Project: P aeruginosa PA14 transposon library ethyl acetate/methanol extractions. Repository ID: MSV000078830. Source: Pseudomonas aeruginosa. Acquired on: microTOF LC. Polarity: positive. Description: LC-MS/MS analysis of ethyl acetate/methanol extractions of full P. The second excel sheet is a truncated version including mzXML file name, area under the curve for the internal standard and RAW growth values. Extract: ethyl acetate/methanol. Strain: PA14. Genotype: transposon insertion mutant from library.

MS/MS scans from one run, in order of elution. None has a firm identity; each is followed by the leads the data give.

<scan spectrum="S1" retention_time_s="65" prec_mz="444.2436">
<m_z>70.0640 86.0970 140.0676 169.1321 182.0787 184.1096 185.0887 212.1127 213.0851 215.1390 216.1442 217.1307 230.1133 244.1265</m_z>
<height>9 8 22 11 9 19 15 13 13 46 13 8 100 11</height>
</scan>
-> C19H34N5O7+; most likely C19H33N5O7 as [M+H]+. No structure assigned. A better scan would help confirm this. (p = 0.79).
Annotated peaks: 70.0640 C4H8N+ | 86.0970 C5H12N+ | 215.1390 C10H19N2O3+ | 217.1307 C8H17N4O3+ | 230.1133 C9H16N3O4+
Candidates for C19H33N5O7 [M+H]+, with the chance of each: CC(C)C(NC(=O)C1CCCN1C(=O)C(NC(=O)C(N)CCC(N)=O)C(C)O)C(=O)O (in silico) (0.11) | not listed (0.89)

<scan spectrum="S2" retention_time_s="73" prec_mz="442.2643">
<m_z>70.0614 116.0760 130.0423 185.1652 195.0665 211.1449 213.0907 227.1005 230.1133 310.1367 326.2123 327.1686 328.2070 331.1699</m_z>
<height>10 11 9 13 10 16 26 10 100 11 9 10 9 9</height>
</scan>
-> C20H36N5O6+; most likely C20H35N5O6 as [M+H]+. No structure assigned. A better scan would help confirm this. (p = 0.72).
Annotated peaks: 185.1652 C10H21N2O+ | 211.1449 C11H19N2O2+ | 213.0907 C14H13O2+ | 230.1133 C9H16N3O4+ | 310.1367 C14H20N3O5+

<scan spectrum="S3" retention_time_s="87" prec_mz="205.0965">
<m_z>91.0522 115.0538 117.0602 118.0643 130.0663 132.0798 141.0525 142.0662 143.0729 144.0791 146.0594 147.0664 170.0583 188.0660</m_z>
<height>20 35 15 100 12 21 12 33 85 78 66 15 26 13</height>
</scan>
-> Likely Tryptophan, NC(Cc1c[nH]c2ccccc12)C(=O)O (C11H12N2O2, [M+H]+). Likely class: Indoles and derivatives. (p = 0.71).
Annotated peaks: 115.0538 C9H7+ (C2H6N2O2 lost) | 118.0643 C8H8N+ (C3H5NO2 lost) | 130.0663 C9H8N+ indolylmethyl (quinolinium) | 132.0798 C9H10N+ (C2H3NO2 lost) | 142.0662 C10H8N+ (CH5NO2 lost) | 144.0791 C10H10N+ (CH3NO2 lost) | 146.0594 C9H8NO+ (C2H5NO lost) | 170.0583 C11H8NO+ (H2O + NH3 lost)
Candidates for C11H12N2O2 [M+H]+, with the chance of each: Tryptophan, NC(Cc1c[nH]c2ccccc12)C(=O)O (0.71) | not listed (0.29)

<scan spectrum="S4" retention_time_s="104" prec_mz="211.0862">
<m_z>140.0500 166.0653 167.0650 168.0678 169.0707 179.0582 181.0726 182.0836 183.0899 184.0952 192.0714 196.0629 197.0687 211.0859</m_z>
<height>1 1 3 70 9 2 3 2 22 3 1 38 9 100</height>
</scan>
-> Likely Pyocyanin, C[n+]1c2ccccc2nc2c([O-])cccc21 (C13H10N2O, [M+H]+). Likely class: Diazanaphthalenes. (p = 0.90).
Annotated peaks: 183.0899 C12H11N2+ (CO lost) | 211.0859 precursor
Candidates for C13H10N2O [M+H]+, with the chance of each: Pyocyanin, C[n+]1c2ccccc2nc2c([O-])cccc21 (0.90) | not listed (0.10)

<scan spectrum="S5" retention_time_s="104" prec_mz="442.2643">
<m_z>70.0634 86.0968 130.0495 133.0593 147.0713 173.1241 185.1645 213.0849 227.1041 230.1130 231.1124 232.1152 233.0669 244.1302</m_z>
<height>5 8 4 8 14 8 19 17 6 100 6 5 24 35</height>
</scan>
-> C20H36N5O6+; most likely C20H35N5O6 as [M+H]+. No structure assigned. (p = 0.82).
Annotated peaks: 70.0634 C4H8N+ | 86.0968 C5H12N+ | 185.1645 C10H21N2O+ | 230.1130 C9H16N3O4+ | 231.1124 C13H15N2O2+ | 233.0669 C10H9N4O3+ | 244.1302 C10H18N3O4+
Candidates for C20H35N5O6 [M+H]+, with the chance of each: CCC(C)C(N)C(=O)NC(C(=O)N1CCCC1C(=O)NC(CC(N)=O)C(=O)O)C(C)C (in silico) (0.06) | CC(C)CC(N)C(=O)NC(C(=O)N1CCCC1C(=O)NC(CC(N)=O)C(=O)O)C(C)C (in silico) (0.04) | not listed (0.90)

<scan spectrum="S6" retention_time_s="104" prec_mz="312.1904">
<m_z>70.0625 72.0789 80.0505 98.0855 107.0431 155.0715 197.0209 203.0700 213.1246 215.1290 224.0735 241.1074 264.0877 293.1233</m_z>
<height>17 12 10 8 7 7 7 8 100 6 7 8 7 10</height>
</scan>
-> [M+H]+ of C15H25N3O4; probably Val-pro-pro, CC(C)C(N)C(=O)N1CCCC1C(=O)N1CCCC1C(=O)O or a near isomer. (p = 0.77).
Annotated peaks: 72.0789 C4H10N+ | 80.0505 C5H6N+ | 155.0715 C8H11O3+ | 213.1246 C10H17N2O3+ (C5H9NO lost)
Candidates for C15H25N3O4 [M+H]+, with the chance of each: Val-pro-pro, CC(C)C(N)C(=O)N1CCCC1C(=O)N1CCCC1C(=O)O (0.77) | not listed (0.23)

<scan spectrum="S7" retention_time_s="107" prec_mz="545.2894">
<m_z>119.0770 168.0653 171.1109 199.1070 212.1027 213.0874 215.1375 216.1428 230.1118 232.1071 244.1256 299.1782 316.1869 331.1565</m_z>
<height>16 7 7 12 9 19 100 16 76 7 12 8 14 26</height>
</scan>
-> C23H41N6O9+; most likely C23H40N6O9 as [M+H]+. No structure assigned. Likely class: Carboxylic acids and derivatives. A better scan would help confirm this. (p = 0.92).
Annotated peaks: 168.0653 C8H10NO3+ | 199.1070 C9H15N2O3+ | 212.1027 C9H14N3O3+ | 232.1071 C12H14N3O2+ | 244.1256 C5H18N5O6+ | 331.1565 C8H23N6O8+
Candidates for C23H40N6O9 [M+H]+, with the chance of each: CC(C)C(NC(=O)C1CCCN1C(=O)C(NC(=O)C(CCC(N)=O)NC(=O)C(N)C(C)O)C(C)O)C(=O)O (in silico) (0.19) | not listed (0.81)

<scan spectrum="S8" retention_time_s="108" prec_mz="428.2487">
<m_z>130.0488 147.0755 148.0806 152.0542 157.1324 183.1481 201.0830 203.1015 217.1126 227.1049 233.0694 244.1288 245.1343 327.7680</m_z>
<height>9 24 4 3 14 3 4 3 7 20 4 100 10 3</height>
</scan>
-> C19H34N5O6+; most likely C19H33N5O6 as [M+H]+. No structure assigned. Likely class: Polypeptides. A better scan would help confirm this. (p = 0.85).
Annotated peaks: 130.0488 C5H8NO3+ | 147.0755 C5H11N2O3+ | 157.1324 C8H17N2O+ | 244.1288 C10H18N3O4+
Candidates for C19H33N5O6 [M+H]+, with the chance of each: CCC(C)C(NC(=O)C(C)N)C(=O)N1CCCC1C(=O)NC(CCC(N)=O)C(=O)O (in silico) (0.11) | CC(C)CC(NC(=O)C(C)N)C(=O)N1CCCC1C(=O)NC(CCC(N)=O)C(=O)O (in silico) (0.07) | not listed (0.82)
